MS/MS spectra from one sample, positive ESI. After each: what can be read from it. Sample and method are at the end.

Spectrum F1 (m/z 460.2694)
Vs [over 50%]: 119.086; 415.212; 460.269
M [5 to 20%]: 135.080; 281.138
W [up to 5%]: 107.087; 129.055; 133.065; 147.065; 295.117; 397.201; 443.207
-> Tentative composition C26H38NO6+. Estimated probability 0.59. It comes off at 36 s.
Peaks:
- m/z 119.086 C9H11+
- m/z 135.080 C9H11O+
- m/z 281.138 C15H21O5+
- m/z 415.212 C24H31O6+ (C2H7N lost)
- m/z 460.269 C26H38NO6+ (precursor)

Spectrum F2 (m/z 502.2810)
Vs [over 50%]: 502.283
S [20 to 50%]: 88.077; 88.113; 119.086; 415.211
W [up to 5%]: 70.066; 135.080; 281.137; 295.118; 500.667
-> By mass alone: 119.086 C9H11+, 88.113 C5H14N+. Formula: undetermined. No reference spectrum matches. It comes off at 36 s.

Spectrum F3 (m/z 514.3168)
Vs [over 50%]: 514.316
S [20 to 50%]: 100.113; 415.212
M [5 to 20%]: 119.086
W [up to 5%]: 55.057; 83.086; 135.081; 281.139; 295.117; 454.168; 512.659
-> By mass alone: 119.086 C9H11+, 100.113 C6H14N+, 83.086 C6H11+. Formula candidates: C30H44NO6+ (89% of fragment height). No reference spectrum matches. It comes off at 37 s.

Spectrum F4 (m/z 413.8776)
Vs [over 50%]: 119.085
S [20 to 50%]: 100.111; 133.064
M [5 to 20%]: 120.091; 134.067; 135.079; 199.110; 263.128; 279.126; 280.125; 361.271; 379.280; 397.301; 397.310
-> By mass alone: 119.085 C9H11+, 100.111 C6H14N+. Formula: undetermined. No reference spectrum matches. It comes off at 39 s.

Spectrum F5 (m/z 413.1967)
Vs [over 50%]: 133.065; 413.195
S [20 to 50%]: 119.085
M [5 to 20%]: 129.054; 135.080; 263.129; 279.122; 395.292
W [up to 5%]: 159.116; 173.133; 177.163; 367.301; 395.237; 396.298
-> C24H29O6+; most likely C24H28O6 as [M+H]+. No structure assigned. Estimated probability 0.83. It comes off at 41 s.
Peaks:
- m/z 119.085 C9H11+
- m/z 129.054 C6H9O3+
- m/z 133.065 C9H9O+
- m/z 135.080 C9H11O+
- m/z 159.116 C12H15+
- m/z 173.133 C13H17+
- m/z 177.163 C13H21+
- m/z 263.129 C15H19O4+
- m/z 279.122 C15H19O5+
- m/z 413.195 C24H29O6+ (precursor)

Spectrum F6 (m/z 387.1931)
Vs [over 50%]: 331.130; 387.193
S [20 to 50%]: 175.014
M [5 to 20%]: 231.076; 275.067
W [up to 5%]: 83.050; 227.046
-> Tentative composition C21H27N2O5+. This scan alone may not settle the call. Estimated probability 0.64. It comes off at 43 s.
Peaks:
- m/z 231.076 C12H11N2O3+
- m/z 275.067 C13H11N2O5+
- m/z 331.130 C17H19N2O5+ (C4H8 lost)
- m/z 387.193 C21H27N2O5+ (precursor)

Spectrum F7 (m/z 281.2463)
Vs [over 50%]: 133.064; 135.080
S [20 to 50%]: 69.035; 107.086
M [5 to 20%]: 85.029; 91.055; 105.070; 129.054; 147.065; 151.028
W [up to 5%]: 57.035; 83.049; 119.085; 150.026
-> Tentative composition C18H33O2+. Another ion of the same compound would help confirm this. Estimated probability 0.65. It comes off at 51 s.
Peaks:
- m/z 69.035 C4H5O+
- m/z 83.049 C5H7O+
- m/z 85.029 C4H5O2+
- m/z 91.055 C7H7+
- m/z 105.070 C8H9+
- m/z 107.086 C8H11+
- m/z 119.085 C9H11+
- m/z 135.080 C9H11O+

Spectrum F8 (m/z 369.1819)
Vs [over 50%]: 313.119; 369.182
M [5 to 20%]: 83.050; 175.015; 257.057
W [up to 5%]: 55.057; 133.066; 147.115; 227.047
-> Tentative composition C21H25N2O4+. Estimated probability 0.73. It comes off at 51 s.
Peaks:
- m/z 257.057 C13H9N2O4+
- m/z 313.119 C17H17N2O4+ (C4H8 lost)
- m/z 369.182 C21H25N2O4+ (precursor)

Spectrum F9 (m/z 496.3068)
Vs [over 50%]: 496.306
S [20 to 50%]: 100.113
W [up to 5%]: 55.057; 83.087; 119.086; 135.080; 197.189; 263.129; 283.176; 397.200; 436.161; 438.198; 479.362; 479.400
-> By mass alone: 119.086 C9H11+, 100.113 C6H14N+. Formula candidates: C30H42NO5+ (58% of fragment height). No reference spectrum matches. It comes off at 55 s.

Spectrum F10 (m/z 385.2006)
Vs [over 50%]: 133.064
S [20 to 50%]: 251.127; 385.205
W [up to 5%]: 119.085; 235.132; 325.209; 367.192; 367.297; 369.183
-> C23H29O5+; most likely C23H28O5 as [M+H]+. No structure assigned. Estimated probability 0.85. It comes off at 56 s.
Peaks:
- m/z 133.064 C9H9O+
- m/z 251.127 C14H19O4+
- m/z 385.205 C23H29O5+ (precursor)

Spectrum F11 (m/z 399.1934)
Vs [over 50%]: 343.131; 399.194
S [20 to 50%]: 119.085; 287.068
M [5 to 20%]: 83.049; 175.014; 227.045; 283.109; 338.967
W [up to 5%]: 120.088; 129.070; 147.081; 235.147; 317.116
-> Neutral losses: C4H8 to 343.131. By mass alone: 119.085 C9H11+. Formula: undetermined. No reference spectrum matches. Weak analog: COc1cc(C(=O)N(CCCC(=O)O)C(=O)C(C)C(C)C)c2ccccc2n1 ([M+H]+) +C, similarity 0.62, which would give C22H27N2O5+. It comes off at 56 s.

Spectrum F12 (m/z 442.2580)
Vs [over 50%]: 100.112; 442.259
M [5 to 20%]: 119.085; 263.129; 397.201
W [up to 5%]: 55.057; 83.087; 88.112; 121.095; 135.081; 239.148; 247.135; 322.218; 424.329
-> Neutral losses: C2H7N to 397.201. Formula candidates: C26H36NO5+ (74% of fragment height). Assuming C26H36NO5+: main product ions: 397.201 C24H29O5+, 263.129 C15H19O4+, 119.085 C9H11+, 100.112 C6H14N+, 83.087 C6H11+. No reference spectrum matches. It comes off at 57 s.

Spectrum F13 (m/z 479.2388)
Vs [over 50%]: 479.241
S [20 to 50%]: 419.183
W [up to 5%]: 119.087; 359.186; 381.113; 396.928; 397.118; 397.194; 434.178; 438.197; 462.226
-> Tentative composition C27H36NaO6+. This scan alone may not settle the call. Estimated probability 0.78. It comes off at 57 s.
Peaks:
- m/z 419.183 C24H28NaO5+ (C3H8O lost)
- m/z 479.241 C27H36NaO6+ (precursor)

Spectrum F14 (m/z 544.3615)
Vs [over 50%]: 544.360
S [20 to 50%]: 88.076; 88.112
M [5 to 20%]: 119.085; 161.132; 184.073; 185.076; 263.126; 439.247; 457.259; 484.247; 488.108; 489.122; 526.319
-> By mass alone: 161.132 C12H17+, 88.112 C5H14N+, 88.076 C4H10NO+. Formula: undetermined. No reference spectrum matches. It comes off at 58 s.

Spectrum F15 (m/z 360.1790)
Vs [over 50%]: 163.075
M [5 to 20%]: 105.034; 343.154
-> Tentatively Di(propylene glycol) dibenzoate, CC(COCC(C)OC(=O)c1ccccc1)OC(=O)c1ccccc1 or a related isomer (C20H22O5, [M+NH4]+). Estimated probability 0.64. It comes off at 58 s.
Chance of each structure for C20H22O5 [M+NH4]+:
- Di(propylene glycol) dibenzoate, CC(COCC(C)OC(=O)c1ccccc1)OC(=O)c1ccccc1 29%
- 2-(2-benzoyloxypropoxy)propyl benzoate, CC(COC(=O)c1ccccc1)OCC(C)OC(=O)c1ccccc1 10%
- 2-(1-benzoyloxypropan-2-yloxy)propyl benzoate, CC(COC(=O)c1ccccc1)OC(C)COC(=O)c1ccccc1 8%
- 3-(3-benzoyloxypropoxy)propyl benzoate, O=C(OCCCOCCCOC(=O)c1ccccc1)c1ccccc1 7%
- none of these 46%
Peaks:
- m/z 105.034 C7H5O+
- m/z 163.075 C10H11O2+
- m/z 343.154 C20H23O5+ (NH3 lost)

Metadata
Organism or sample type: Ovis aries
Treatment: gestational BPA
Dose: medium
Material: plasma
Dataset: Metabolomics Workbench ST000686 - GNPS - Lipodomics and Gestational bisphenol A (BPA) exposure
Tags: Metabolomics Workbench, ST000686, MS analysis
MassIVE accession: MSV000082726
